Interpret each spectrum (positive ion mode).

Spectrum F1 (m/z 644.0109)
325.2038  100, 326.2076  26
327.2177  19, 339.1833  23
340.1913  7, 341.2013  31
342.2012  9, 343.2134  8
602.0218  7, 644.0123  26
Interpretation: Likely inorganic or metal-containing ion. A better scan would help confirm this. tR 0.0 min.

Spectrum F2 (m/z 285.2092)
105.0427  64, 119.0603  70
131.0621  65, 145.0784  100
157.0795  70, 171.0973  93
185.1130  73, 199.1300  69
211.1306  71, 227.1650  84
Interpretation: Small ions: 119.0603 C7H7N2+. No formula scored well. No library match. tR 0.0 min.

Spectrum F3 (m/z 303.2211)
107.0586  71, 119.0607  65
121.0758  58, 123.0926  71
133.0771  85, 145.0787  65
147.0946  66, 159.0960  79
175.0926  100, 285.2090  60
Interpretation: Neutral losses: H2O to 285.2090. No formula scored well. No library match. tR 0.0 min.

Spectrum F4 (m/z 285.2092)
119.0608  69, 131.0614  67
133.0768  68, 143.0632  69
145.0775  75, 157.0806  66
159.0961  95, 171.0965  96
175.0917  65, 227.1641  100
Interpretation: Small ions: 119.0608 C7H7N2+. No formula scored well. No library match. tR 0.0 min.

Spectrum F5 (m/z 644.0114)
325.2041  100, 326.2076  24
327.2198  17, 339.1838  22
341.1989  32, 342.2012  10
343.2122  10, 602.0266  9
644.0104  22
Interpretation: Likely inorganic or metal-containing ion. A better scan would help confirm this. tR 0.0 min.

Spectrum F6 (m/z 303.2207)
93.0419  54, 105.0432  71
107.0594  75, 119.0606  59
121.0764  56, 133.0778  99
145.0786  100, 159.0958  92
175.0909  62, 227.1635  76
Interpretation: No formula scored well. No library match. tR 0.1 min.

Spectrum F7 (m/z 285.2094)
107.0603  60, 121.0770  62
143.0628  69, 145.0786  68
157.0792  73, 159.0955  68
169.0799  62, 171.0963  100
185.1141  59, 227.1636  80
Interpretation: No formula scored well. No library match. tR 0.1 min.

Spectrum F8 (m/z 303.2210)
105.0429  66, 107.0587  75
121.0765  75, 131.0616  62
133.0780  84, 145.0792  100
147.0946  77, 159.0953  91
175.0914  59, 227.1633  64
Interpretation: No formula scored well. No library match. tR 0.1 min.

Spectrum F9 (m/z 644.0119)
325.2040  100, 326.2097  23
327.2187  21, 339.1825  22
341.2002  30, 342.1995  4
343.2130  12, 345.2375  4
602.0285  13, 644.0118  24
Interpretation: Likely inorganic or metal-containing ion. A better scan would help confirm this. tR 0.1 min.

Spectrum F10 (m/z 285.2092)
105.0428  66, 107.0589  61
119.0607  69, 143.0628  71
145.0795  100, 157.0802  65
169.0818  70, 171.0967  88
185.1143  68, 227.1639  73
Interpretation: Small ions: 119.0607 C7H7N2+. No formula scored well. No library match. tR 0.1 min.

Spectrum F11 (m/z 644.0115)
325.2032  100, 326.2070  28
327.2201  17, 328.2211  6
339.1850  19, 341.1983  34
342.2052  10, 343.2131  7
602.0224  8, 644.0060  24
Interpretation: Likely inorganic or metal-containing ion. A better scan would help confirm this. tR 0.1 min.

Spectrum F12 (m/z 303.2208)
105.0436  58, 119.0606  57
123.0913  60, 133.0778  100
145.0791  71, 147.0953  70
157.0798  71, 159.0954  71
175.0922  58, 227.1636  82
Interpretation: No formula scored well. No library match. tR 0.1 min.

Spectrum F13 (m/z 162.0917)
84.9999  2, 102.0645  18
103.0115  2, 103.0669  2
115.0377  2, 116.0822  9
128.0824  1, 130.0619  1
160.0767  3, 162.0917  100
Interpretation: Ion formula probably C10H12NO+. A better scan would help confirm this. tR 0.3 min.

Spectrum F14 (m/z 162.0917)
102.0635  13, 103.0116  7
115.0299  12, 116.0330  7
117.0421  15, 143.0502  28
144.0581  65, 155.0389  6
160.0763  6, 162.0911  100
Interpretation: Ion formula probably C10H12NO+. A better scan would help confirm this. tR 0.3 min.

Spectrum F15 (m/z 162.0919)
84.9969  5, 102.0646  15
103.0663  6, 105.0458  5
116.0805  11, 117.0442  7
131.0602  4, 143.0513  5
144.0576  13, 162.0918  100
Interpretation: Ion formula probably C10H12NO+. A better scan would help confirm this. tR 0.3 min.

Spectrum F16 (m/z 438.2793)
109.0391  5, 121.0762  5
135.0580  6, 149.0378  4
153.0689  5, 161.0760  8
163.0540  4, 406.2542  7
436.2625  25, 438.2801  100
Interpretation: Small ions: 109.0391 C5H5N2O+. No formula scored well. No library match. tR 0.4 min.

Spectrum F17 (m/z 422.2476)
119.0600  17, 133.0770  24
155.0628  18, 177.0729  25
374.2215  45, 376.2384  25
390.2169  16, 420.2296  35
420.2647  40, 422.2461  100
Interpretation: Small ions: 119.0600 C7H7N2+. No formula scored well. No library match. tR 0.4 min.

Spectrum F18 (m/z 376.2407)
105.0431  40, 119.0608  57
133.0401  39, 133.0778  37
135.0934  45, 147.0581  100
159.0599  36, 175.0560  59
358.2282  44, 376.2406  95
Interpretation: Small ions: 119.0608 C7H7N2+. No formula scored well. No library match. tR 0.4 min.

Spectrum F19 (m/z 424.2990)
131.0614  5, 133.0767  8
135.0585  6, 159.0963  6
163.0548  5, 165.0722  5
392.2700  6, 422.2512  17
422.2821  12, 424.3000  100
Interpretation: Small ions: 163.0548 C13H7+. No formula scored well. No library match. tR 0.4 min.

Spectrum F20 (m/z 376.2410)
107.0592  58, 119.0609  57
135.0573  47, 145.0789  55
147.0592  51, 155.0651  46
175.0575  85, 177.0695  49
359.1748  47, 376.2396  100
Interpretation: Small ions: 119.0609 C7H7N2+. No formula scored well. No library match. tR 0.4 min.

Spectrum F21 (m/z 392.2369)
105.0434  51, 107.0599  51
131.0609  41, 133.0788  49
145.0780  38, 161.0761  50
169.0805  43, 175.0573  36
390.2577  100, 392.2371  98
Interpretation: Small ions: 107.0599 C6H7N2+. No formula scored well. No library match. tR 0.5 min.

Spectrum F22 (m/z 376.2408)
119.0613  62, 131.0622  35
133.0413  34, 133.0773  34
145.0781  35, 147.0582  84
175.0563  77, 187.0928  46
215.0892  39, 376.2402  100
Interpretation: No formula scored well. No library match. tR 0.5 min.

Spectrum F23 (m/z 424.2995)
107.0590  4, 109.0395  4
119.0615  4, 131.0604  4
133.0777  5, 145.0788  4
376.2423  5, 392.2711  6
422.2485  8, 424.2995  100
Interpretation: Small ions: 109.0395 C5H5N2O+. No formula scored well. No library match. tR 0.5 min.

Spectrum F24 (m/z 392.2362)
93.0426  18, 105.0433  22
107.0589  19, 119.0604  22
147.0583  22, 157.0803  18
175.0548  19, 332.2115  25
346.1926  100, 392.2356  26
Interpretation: Neutral losses: C2H6O to 346.1926. Small ions: 119.0604 C7H7N2+. No formula scored well. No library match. tR 0.6 min.

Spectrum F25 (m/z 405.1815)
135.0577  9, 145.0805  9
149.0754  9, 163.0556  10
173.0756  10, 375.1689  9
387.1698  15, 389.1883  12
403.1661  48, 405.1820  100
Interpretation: Ion formula probably C24H25N2O4+. A better scan would help confirm this. tR 0.6 min.

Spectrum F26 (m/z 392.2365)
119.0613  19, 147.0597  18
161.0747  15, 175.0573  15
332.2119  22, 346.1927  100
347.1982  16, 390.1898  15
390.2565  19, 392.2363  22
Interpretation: Neutral losses: C2H6O to 346.1927. No formula scored well. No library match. tR 0.6 min.

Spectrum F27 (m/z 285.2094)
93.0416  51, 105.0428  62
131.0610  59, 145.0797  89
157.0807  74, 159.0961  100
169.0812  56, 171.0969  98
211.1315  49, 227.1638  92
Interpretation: No formula scored well. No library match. tR 0.6 min.

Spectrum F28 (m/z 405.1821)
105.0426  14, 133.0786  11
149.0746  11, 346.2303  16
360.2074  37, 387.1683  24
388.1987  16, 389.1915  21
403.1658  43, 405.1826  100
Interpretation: Ion formula probably C24H25N2O4+. A better scan would help confirm this. tR 0.6 min.

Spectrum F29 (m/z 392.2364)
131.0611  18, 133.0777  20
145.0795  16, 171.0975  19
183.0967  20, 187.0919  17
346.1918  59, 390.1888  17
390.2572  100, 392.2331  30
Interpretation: No formula scored well. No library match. tR 0.6 min.

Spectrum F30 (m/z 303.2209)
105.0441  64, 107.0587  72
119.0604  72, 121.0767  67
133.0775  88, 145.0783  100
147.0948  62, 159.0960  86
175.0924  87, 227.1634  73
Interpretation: No formula scored well. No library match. tR 0.6 min.

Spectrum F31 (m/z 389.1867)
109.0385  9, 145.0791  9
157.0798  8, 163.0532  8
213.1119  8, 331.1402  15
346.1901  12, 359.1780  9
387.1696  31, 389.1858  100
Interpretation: No formula scored well. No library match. tR 0.6 min.

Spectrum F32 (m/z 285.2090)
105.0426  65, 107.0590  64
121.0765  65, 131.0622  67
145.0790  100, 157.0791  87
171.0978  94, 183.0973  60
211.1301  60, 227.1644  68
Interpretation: No formula scored well. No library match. tR 0.7 min.

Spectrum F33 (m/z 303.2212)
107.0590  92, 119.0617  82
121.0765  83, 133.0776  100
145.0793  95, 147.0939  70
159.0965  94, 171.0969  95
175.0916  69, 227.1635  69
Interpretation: No formula scored well. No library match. tR 0.7 min.

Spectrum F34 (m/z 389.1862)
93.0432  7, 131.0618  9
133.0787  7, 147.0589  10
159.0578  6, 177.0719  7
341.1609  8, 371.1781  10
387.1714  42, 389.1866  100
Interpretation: No formula scored well. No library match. tR 0.7 min.

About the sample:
Sample origin: Sarcophyton glaucum
Instrument: maXis
Latitude and longitude as deposited: 7.70 N, 134.56 E
Genotype: clade D
Extract: dichloromethane-methanol (1:1)
Material: soft coral tissue, dried
Method: C18 reverse phase, ESI positive, maXis
Study: Sarcophyton coral samples from Palau
